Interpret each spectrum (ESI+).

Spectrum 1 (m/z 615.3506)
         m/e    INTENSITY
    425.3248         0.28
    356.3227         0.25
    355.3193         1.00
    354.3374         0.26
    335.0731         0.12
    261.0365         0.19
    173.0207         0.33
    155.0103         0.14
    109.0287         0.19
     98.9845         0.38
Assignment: Small ions: 109.0287 C6H5O2+. RT = 24.4 min

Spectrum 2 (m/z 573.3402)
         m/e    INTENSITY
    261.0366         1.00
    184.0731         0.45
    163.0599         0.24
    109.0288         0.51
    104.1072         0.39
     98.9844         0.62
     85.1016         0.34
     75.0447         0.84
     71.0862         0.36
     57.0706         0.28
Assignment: Small ions: 109.0288 C6H5O2+, 104.1072 C5H14NO+, 85.1016 C6H13+, 75.0447 C3H7O2+, 71.0862 C5H11+, 57.0706 C4H9+. Possible markers: 104.1072 (choline). RT = 24.4 min

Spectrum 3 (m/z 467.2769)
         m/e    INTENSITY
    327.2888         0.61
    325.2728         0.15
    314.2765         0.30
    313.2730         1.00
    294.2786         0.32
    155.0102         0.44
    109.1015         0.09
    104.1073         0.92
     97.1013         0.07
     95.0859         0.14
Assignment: Small ions: 109.1015 C8H13+, 104.1073 C5H14NO+, 97.1013 C7H13+, 95.0859 C7H11+. Possible markers: 104.1073 (choline). RT = 24.4 min

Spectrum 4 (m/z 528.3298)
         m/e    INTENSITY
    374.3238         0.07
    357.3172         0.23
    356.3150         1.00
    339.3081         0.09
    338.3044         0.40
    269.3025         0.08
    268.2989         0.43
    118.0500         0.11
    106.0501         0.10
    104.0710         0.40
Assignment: Small ions: 118.0500 C4H8NO3+, 106.0501 C3H8NO3+, 104.0710 C4H10NO2+. RT = 24.5 min

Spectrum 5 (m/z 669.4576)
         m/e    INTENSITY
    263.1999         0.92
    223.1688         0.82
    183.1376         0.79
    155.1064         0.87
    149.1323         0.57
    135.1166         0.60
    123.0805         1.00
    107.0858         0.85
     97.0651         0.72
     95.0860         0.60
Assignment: Small ions: 149.1323 C11H17+, 135.1166 C10H15+, 123.0805 C8H11O+, 107.0858 C8H11+, 97.0651 C6H9O+, 95.0860 C7H11+. RT = 24.5 min

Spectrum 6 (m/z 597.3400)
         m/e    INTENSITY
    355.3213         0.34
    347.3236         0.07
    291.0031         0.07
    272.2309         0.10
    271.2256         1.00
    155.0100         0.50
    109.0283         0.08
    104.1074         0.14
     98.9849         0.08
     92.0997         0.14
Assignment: Small ions: 109.0283 C6H5O2+, 104.1074 C5H14NO+. RT = 24.5 min

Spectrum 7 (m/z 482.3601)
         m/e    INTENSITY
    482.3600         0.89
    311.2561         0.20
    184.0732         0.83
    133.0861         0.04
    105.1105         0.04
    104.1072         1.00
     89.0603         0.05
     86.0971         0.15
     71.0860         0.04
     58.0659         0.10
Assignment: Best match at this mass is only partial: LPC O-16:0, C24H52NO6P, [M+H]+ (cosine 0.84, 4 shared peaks). Small ions: 104.1072 C5H14NO+, 86.0971 C5H12N+, 58.0659 C3H8N+. Possible markers: 104.1072 (choline). RT = 24.5 min

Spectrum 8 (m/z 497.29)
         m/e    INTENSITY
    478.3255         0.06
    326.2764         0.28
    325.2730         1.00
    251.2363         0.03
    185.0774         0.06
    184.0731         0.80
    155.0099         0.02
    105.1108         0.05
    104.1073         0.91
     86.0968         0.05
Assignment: Small ions: 104.1073 C5H14NO+, 86.0968 C5H12N+. Possible markers: 104.1073 (choline). RT = 24.5 min

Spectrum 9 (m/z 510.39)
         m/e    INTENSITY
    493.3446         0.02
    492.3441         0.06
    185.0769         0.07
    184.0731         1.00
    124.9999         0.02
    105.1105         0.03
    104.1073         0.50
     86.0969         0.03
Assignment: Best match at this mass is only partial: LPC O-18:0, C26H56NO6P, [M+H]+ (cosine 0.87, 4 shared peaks). Small ions: 104.1073 C5H14NO+. Possible markers: 104.1073 (choline). RT = 24.6 min

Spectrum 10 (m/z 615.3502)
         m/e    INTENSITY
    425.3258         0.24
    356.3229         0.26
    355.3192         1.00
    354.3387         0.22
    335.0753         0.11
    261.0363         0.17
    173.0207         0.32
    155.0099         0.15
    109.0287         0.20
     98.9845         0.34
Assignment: Small ions: 109.0287 C6H5O2+. RT = 24.6 min

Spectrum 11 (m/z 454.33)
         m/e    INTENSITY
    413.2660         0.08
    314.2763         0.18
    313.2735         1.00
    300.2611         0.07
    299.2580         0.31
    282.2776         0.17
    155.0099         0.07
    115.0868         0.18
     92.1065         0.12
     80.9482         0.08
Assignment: Small ions: 115.0868 C5H11N2O+. RT = 24.6 min

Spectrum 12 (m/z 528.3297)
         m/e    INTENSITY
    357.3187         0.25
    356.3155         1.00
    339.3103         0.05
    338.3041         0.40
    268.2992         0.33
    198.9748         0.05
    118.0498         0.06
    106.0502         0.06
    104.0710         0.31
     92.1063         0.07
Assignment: Small ions: 118.0498 C4H8NO3+, 106.0502 C3H8NO3+, 104.0710 C4H10NO2+. RT = 24.6 min

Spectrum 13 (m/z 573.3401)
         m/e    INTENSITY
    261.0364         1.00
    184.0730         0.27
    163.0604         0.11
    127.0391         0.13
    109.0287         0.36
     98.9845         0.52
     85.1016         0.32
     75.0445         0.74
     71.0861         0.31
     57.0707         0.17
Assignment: Small ions: 127.0391 C6H7O3+, 109.0287 C6H5O2+, 85.1016 C6H13+, 75.0445 C3H7O2+, 71.0861 C5H11+. RT = 24.6 min

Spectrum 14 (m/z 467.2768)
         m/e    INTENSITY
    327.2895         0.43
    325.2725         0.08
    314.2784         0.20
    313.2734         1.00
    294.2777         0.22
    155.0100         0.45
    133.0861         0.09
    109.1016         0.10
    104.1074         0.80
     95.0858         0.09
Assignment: Small ions: 133.0861 C6H13O3+, 109.1016 C8H13+, 104.1074 C5H14NO+, 95.0858 C7H11+. Possible markers: 104.1074 (choline). RT = 24.6 min

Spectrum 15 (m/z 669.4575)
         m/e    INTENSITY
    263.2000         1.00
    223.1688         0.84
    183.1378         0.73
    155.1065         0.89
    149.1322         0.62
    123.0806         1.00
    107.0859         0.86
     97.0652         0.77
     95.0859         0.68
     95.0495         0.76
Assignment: Small ions: 123.0806 C8H11O+, 107.0859 C8H11+, 97.0652 C6H9O+, 95.0859 C7H11+, 95.0495 C6H7O+. RT = 24.7 min

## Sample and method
Organism: Theonella swinhoei
Instrument: Q Exactive
Preparation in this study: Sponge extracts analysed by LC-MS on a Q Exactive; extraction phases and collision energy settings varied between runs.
Material: sponge tissue
Title: Theonella swinhoei (white chemotype)
